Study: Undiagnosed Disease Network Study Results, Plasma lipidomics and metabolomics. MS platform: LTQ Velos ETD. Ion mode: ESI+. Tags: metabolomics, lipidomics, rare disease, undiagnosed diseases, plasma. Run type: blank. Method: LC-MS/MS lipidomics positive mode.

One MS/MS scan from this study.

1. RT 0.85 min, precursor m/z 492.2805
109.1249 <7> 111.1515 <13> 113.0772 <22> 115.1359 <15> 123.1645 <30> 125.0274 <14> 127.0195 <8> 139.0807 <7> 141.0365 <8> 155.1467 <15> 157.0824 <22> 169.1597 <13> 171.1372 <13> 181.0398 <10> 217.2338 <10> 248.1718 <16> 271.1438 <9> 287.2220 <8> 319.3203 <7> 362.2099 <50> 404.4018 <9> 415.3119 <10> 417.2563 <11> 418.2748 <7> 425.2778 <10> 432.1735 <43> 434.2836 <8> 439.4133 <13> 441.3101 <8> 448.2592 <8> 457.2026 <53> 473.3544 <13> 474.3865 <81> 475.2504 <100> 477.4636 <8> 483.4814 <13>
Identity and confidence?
Ion formula probably C23H42NO10+. A better scan would help confirm this.
